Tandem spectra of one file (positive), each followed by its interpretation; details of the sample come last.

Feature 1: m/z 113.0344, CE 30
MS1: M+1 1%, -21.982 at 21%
m/z = 57.0340 | ab = 13;
m/z = 67.0547 | ab = 27;
m/z = 68.0500 | ab = 27;
m/z = 69.0702 | ab = 12;
m/z = 70.0292 | ab = 330 | id = C3H4NO+;
m/z = 71.0496 | ab = 15;
m/z = 72.0448 | ab = 16;
m/z = 72.9376 | ab = 19;
m/z = 73.0472 | ab = 19;
m/z = 82.0290 | ab = 23;
m/z = 86.0602 | ab = 55;
m/z = 86.0714 | ab = 32;
m/z = 91.0575 | ab = 58;
m/z = 95.0240 | ab = 29 | id = C4H3N2O+;
m/z = 96.0081 | ab = 194 | id = C4H2NO2+;
m/z = 96.0446 | ab = 20;
m/z = 97.0284 | ab = 14;
m/z = 113.0344 | ab = 1000 | id = C4H5N2O2+ precursor
[M+H]+ of C4H4N2O2, probably Uracil, O=c1cc[nH]c(=O)[nH]1. Retention 1.6 min.
Structure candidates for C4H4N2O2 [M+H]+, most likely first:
- Uracil, O=c1cc[nH]c(=O)[nH]1 76%
- not listed 24%

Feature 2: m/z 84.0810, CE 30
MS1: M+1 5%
m/z = 53.0027 | ab = 62;
m/z = 56.0501 | ab = 1000 | id = C3H6N+;
m/z = 57.0341 | ab = 189;
m/z = 57.0704 | ab = 51 | id = C4H9+;
m/z = 67.0547 | ab = 138 | id = C5H7+;
m/z = 84.0810 | ab = 362 | id = C5H10N+ precursor
Ion C5H10N+, likely [M+H]+ of C5H9N; structure open. Retention 1.6 min.
Structure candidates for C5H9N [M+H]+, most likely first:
- Pentanenitrile, CCCCC#N 31%
- 2-methyl-3-methylideneazetidine, C=C1CNC1C 4%
- not listed 65%

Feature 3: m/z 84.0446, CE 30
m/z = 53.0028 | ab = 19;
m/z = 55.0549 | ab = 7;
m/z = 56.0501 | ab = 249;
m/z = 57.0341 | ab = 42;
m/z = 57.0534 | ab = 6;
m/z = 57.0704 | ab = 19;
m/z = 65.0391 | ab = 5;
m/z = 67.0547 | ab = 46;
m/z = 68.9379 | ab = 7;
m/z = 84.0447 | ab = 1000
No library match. Formula: undetermined. Losses from the precursor: CO to 56.0501. The spectrum may be mixed. Retention 1.6 min.

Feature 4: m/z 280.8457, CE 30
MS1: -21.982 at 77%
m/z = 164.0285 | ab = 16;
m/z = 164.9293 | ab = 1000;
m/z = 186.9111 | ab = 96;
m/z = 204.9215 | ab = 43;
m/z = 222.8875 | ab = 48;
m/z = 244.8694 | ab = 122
Reads as inorganic or metal-containing ion. Retention 1.6 min.

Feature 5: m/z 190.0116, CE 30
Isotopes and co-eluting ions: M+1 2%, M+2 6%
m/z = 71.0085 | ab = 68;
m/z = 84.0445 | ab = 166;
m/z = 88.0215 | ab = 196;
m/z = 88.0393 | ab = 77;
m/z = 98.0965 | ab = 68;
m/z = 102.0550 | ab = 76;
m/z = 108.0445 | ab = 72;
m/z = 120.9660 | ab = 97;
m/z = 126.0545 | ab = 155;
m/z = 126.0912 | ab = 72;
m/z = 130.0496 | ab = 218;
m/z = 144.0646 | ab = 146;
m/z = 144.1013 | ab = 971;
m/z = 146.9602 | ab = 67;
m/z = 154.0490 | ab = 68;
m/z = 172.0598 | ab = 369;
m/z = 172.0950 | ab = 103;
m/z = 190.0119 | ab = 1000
Best ion formula, uncertain: C5H5KN5O+. This ion alone may not settle the call. Some main peaks are unassigned, so the spectrum may be mixed. Retention 1.6 min.

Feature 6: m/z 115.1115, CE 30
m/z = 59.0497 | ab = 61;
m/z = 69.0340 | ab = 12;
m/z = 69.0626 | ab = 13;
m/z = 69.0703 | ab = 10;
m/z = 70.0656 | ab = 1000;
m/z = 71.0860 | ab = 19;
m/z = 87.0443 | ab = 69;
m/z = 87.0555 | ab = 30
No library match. Formula: undetermined. By mass alone: 70.0656 C4H8N+. Commonly read as 70.0656 (proline immonium), though other structures fit. The spectrum may be mixed. Retention 1.6 min.

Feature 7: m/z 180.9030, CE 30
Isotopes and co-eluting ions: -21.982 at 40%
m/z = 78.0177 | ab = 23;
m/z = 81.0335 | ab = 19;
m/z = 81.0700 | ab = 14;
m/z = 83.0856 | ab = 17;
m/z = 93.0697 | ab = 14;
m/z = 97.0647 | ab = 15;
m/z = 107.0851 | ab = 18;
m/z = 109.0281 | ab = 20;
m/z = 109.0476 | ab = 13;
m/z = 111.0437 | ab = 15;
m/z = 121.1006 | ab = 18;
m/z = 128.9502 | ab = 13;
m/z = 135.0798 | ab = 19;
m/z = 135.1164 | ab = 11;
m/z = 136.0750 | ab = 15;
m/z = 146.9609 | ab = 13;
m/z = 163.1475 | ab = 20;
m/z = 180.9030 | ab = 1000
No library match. Formula: undetermined. Retention 1.7 min.

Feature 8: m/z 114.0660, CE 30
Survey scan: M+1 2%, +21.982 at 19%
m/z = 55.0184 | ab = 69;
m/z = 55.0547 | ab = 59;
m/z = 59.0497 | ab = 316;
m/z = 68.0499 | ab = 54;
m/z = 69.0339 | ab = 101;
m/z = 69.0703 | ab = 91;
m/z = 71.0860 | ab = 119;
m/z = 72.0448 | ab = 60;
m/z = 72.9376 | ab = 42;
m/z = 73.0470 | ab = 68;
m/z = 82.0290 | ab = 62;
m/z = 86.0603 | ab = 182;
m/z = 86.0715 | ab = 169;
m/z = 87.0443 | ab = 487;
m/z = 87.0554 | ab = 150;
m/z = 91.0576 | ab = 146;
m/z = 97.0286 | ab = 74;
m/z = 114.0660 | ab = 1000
Best ion formula, uncertain: C4H8N3O+. A better scan would help confirm this. Retention 1.7 min.

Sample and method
Organism or sample type: Homo sapiens
Genotype: SIRT3 knockdown (shSIRT3)
Material: colorectal cancer cells
Method: positive mode, HSS T3 reversed phase
Strain: RKO
Treatment: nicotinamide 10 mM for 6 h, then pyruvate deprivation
Time: 72 h pyruvate deprivation
Project: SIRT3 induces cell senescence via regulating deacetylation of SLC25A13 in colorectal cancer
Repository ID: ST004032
